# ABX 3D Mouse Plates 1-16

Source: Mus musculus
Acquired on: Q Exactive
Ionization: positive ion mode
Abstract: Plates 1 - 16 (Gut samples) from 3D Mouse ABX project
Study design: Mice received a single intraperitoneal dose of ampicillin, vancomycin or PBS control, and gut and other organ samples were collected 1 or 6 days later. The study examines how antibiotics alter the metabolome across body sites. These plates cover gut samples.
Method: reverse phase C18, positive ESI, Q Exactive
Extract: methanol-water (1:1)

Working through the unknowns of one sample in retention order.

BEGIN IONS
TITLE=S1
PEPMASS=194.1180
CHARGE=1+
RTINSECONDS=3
58.0657 192 C3H8N+
59.0736 8
107.0491 26 C7H7O+ (C4H9NO lost)
135.0443 620 C8H7O2+ (C3H9N lost)
136.0475 14
148.1119 12
170.9147 14
170.9733 12
188.9247 70
194.1180 999 C11H16NO2+ precursor
END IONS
Tentatively (4-carboxyphenyl)methyl-trimethylazanium, C[N+](C)(C)Cc1ccc(C(=O)O)cc1 (C11H16NO2, [M]+).
Structure candidates for C11H16NO2 [M]+, most likely first: (4-carboxyphenyl)methyl-trimethylazanium, C[N+](C)(C)Cc1ccc(C(=O)O)cc1 57%; (3-carboxyphenyl)methyl-trimethylazanium, C[N+](C)(C)Cc1cccc(C(=O)O)c1 6%; something else 37%

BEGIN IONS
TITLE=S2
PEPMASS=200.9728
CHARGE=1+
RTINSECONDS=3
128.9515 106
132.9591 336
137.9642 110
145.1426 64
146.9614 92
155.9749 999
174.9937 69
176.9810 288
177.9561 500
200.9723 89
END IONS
Likely inorganic or metal-containing ion.

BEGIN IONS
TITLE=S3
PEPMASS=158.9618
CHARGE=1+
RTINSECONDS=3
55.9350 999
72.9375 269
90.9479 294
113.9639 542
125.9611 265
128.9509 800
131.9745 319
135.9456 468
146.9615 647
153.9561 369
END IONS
Likely inorganic or metal-containing ion.

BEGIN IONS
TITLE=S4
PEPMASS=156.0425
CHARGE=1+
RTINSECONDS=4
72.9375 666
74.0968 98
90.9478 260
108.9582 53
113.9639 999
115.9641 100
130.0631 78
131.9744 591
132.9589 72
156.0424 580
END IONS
Likely inorganic or metal-containing ion. A better scan would help confirm this.

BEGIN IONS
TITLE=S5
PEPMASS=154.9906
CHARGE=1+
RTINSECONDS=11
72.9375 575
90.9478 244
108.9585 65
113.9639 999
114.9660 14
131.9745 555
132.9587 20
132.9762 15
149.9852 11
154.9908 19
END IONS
Likely inorganic or metal-containing ion.

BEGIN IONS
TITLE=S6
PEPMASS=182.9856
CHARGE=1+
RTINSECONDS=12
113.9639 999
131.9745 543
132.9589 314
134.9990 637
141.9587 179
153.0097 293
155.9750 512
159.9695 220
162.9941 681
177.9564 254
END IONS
Likely inorganic or metal-containing ion.

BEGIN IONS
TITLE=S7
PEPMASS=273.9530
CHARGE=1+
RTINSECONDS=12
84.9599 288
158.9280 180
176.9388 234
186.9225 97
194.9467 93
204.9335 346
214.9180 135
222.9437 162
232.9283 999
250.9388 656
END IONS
Likely inorganic or metal-containing ion.

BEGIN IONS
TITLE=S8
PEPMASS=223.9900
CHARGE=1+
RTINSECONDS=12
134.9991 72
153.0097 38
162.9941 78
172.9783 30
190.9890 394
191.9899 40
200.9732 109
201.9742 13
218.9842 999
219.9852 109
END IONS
Likely metal adduct ion.

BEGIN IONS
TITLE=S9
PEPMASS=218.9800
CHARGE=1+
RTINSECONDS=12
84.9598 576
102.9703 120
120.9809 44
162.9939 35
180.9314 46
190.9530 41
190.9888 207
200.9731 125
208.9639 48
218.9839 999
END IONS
Likely inorganic or metal-containing ion.

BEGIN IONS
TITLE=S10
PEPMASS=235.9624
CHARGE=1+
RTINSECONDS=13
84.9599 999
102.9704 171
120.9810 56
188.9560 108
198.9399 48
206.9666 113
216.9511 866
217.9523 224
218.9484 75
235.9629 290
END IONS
Likely inorganic or metal-containing ion.

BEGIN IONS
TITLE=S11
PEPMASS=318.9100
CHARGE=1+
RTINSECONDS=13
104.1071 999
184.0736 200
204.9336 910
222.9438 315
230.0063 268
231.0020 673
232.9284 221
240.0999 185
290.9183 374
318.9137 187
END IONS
Likely inorganic or metal-containing ion. A better scan would help confirm this.

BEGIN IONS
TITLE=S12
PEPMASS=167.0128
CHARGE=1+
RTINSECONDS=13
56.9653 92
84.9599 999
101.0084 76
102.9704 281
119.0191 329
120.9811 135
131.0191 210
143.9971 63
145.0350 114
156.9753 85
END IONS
Likely metal adduct ion.

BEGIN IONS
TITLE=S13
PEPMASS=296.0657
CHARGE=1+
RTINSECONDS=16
86.0966 158 C5H12N+
104.1071 999 C5H14NO+ choline
105.1104 24
236.9929 280 C5H11KO6P+ (piece *CCOP(=O)([O-])OCC(O)CO)
296.0660 260 C8H20KNO6P+ precursor
END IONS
[M+K]+ of C8H20NO6P, probably Glycero-3-phosphocholine, C[N+](C)(C)CCOP(=O)([O-])OCC(O)CO.
Structure candidates for C8H20NO6P [M+K]+, most likely first: Glycero-3-phosphocholine, C[N+](C)(C)CCOP(=O)([O-])OCC(O)CO 87%; something else 13%

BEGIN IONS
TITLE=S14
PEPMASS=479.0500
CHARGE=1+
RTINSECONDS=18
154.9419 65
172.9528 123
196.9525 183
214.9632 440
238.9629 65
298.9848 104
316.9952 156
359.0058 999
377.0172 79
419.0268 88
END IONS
Likely inorganic or metal-containing ion. A better scan would help confirm this.

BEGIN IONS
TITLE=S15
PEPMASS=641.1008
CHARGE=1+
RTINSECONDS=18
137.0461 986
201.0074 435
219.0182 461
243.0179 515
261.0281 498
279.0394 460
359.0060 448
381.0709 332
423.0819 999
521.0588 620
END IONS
Low-mass fragments fit 137.0461 C5H5N4O+. Ranked ion formulas (unconfirmed): C19H27N6O15P2+ 0.59. The first would be C19H26N6O15P2 as [M+H]+. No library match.

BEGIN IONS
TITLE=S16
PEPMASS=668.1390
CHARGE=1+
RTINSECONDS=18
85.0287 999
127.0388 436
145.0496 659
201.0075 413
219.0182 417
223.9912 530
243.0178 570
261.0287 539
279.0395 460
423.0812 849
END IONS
Low-mass fragments fit 85.0287 C4H5O2+. No formula scored well. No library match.

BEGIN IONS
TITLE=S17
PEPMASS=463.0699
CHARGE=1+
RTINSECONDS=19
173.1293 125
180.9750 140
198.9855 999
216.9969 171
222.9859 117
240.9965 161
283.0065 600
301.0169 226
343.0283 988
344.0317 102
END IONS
Losses from the precursor: C6H10O5 to 301.0169, C6H12O6 to 283.0065. No formula scored well. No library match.

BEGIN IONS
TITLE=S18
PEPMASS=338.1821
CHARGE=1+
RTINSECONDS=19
60.0562 199
70.0655 522 C4H8N+
112.0871 129 C5H10N3+
116.0707 81 C5H10NO2+
136.0759 321 C8H10NO+
158.0927 113 C6H12N3O2+
175.1193 516 C6H15N4O2+
206.0927 99 C10H12N3O2+
321.1562 192 C15H21N4O4+ (NH3 lost)
338.1825 999 C15H24N5O4+ precursor
END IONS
[M+H]+ of C15H23N5O4; probably Kyotorphin, N=C(N)NCCCC(NC(=O)C(N)Cc1ccc(O)cc1)C(=O)O or a near isomer. Likely class: Carboxylic acids and derivatives.
Structure candidates for C15H23N5O4 [M+H]+, most likely first: Kyotorphin, N=C(N)NCCCC(NC(=O)C(N)Cc1ccc(O)cc1)C(=O)O 81%; something else 19%

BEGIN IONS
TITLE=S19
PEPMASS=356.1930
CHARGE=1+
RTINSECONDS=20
85.0287 44 C4H5O2+
86.0967 153 C5H12N+
95.0607 28
110.0715 478 C5H8N3+
156.0771 999 C6H10N3O2+
157.0813 41
173.1288 30
225.0986 167 C9H13N4O3+
243.1089 204 C9H15N4O4+
356.1928 102 C15H26N5O5+ precursor
END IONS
Tentatively CC(C)CC(N)C(=O)NC(CO)C(=O)NC(Cc1cnc[nH]1)C(=O)O or a related isomer (C15H25N5O5, [M+H]+).
Structure candidates for C15H25N5O5 [M+H]+, most likely first: CC(C)CC(N)C(=O)NC(CO)C(=O)NC(Cc1cnc[nH]1)C(=O)O 9%; CCC(C)C(N)C(=O)NC(CO)C(=O)NC(Cc1cnc[nH]1)C(=O)O 3%; something else 88%

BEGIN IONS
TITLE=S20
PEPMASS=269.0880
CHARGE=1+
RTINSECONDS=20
60.0449 101 C2H6NO+
110.0715 335 C5H8N3+
136.0620 469
136.0757 113 C8H10NO+
137.0461 999 C5H5N4O+ (piece *n1cnc2c(=O)nc[nH]c21)
156.0771 104 C6H10N3O2+
165.0549 79
182.0815 132 C9H12NO3+ (CHN3O2 lost)
223.1084 40
251.1503 38
END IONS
[M+H]+ of C10H12N4O5, probably Inosine, O=c1nc[nH]c2c1ncn2C1OC(CO)C(O)C1O.
Structure candidates for C10H12N4O5 [M+H]+, most likely first: Inosine, O=c1nc[nH]c2c1ncn2C1OC(CO)C(O)C1O 86%; something else 14%

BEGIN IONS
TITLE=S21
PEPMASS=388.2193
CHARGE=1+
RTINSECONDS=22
84.0447 150 C4H6NO+
86.0966 999 C5H12N+
129.1026 112 C6H13N2O+
130.0502 198 C5H8NO3+
131.1181 341 C6H15N2O+
147.0767 377 C5H11N2O3+
175.1192 97 C6H15N4O2+
225.1240 126 C11H17N2O3+
242.1503 292 C11H20N3O3+
258.1083 89 C10H16N3O5+
END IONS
Tentatively Leu-Gln-Gln, CC(C)CC(N)C(=O)NC(CCC(N)=O)C(=O)NC(CCC(N)=O)C(=O)O or a related isomer (C16H29N5O6, [M+H]+).
Structure candidates for C16H29N5O6 [M+H]+, most likely first: Leu-Gln-Gln, CC(C)CC(N)C(=O)NC(CCC(N)=O)C(=O)NC(CCC(N)=O)C(=O)O 18%; something else 82%

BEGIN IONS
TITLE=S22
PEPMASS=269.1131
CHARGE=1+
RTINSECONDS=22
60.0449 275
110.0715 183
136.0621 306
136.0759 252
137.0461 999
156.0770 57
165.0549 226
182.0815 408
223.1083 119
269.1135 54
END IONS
Best ion formula, uncertain: C12H17N2O5+.

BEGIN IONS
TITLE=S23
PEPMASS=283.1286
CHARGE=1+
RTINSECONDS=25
56.0500 89 C3H6N+
74.0604 999 C3H8NO+
120.0810 86 C8H10N+
121.0844 94
136.0760 338 C8H10NO+
152.0569 159
165.0551 303 C9H9O3+
182.0816 530 C9H12NO3+
237.1239 112 C12H17N2O3+ (CH2O2 lost)
283.1288 105 C13H19N2O5+ precursor
END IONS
[M+H]+ of C13H18N2O5; probably Thr-Tyr, CC(O)C(N)C(=O)NC(Cc1ccc(O)cc1)C(=O)O or a near isomer. Likely class: Carboxylic acids and derivatives.
Structure candidates for C13H18N2O5 [M+H]+, most likely first: Thr-Tyr, CC(O)C(N)C(=O)NC(Cc1ccc(O)cc1)C(=O)O 76%; something else 24%

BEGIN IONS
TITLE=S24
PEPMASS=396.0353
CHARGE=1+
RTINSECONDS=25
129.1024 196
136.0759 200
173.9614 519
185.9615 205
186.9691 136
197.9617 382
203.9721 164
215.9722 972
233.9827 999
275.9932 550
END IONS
Likely inorganic or metal-containing ion.

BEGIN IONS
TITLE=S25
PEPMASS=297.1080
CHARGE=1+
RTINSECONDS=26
85.0399 406 C3H5N2O+
88.0395 411 C3H6NO2+
123.0444 157 C7H7O2+
136.0760 999 C8H10NO+
165.0550 870 C9H9O3+
182.0816 865 C9H12NO3+
216.0661 420 C12H10NO3+ (CH7NO3 lost)
237.0876 195 C11H13N2O4+ (C2H4O2 lost)
251.1032 320 C12H15N2O4+ (CH2O2 lost)
262.0712 243 C13H12NO5+ (H2O + NH3 lost)
END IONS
[M+H]+ of C13H16N2O6; probably Aspartyltyrosine, NC(CC(=O)O)C(=O)NC(Cc1ccc(O)cc1)C(=O)O or a near isomer.
Structure candidates for C13H16N2O6 [M+H]+, most likely first: Aspartyltyrosine, NC(CC(=O)O)C(=O)NC(Cc1ccc(O)cc1)C(=O)O 72%; NC(CC(=O)NC(Cc1ccc(O)cc1)C(=O)O)C(=O)O 4%; something else 24%

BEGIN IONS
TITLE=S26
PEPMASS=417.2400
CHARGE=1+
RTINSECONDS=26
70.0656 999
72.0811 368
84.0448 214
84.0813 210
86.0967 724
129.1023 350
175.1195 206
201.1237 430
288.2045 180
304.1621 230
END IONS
Low-mass fragments fit 129.1023 C6H13N2O+, 86.0967 C5H12N+, 84.0813 C5H10N+, 84.0448 C4H6NO+, 72.0811 C4H10N+, 70.0656 C4H8N+. No formula scored well. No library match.

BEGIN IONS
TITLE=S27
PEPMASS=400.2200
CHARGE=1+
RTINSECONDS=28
70.0656 999 C4H8N+
72.0812 494 C4H10N+
84.0447 232 C4H6NO+
86.0968 297 C5H12N+
98.9844 211
155.0108 484
156.0775 148 C6H10N3O2+
175.1196 188 C6H15N4O2+
187.1082 690 C8H15N2O3+
250.0944 161 C12H14N2O4+•
END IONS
Ion C17H30N5O6+, likely [M+H]+ of C17H29N5O6; structure open.
Structure candidates for C17H29N5O6 [M+H]+, most likely first: CC(NC(=O)C1CCCN1C(=O)C(CC(N)=O)NC(=O)C(N)C(C)C)C(=O)O (in silico) 15%; something else 85%

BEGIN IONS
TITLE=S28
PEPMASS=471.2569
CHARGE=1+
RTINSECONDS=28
70.0656 969 C4H8N+
72.0812 620 C4H10N+
87.0556 301 C3H7N2O+
141.1021 204 C7H13N2O+
143.1181 262 C7H15N2O+
169.0975 311 C8H13N2O2+
171.1132 312 C8H15N2O2+
187.1082 999 C8H15N2O3+
258.1454 444 C11H20N3O4+
267.0981 150 C12H15N2O5+
END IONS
Ion C20H35N6O7+, likely [M+H]+ of C20H34N6O7; structure open.

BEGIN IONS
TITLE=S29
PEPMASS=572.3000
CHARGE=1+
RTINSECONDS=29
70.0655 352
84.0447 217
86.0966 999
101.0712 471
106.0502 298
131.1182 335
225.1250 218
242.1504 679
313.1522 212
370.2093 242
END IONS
Low-mass fragments fit 131.1182 C6H15N2O+, 106.0502 C3H8NO3+, 101.0712 C4H9N2O+, 86.0966 C5H12N+, 84.0447 C4H6NO+, 70.0655 C4H8N+. No formula scored well. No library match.

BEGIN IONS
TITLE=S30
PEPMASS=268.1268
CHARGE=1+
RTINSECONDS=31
60.0449 87 C2H6NO+
70.0654 64 C4H8N+
86.0967 91 C5H12N+
120.0811 350 C8H10N+
136.0620 112
136.0760 64 C8H10NO+
137.0458 163
155.0430 999 C4H8N2NaO3+
182.0815 78 C9H12NO3+ (CH7N2NaO lost)
268.1269 739 C10H19N3NaO4+ precursor
END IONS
Ion C10H19N3NaO4+, likely [M+Na]+ of C10H19N3O4; structure open. Likely class: Carboxylic acids and derivatives.
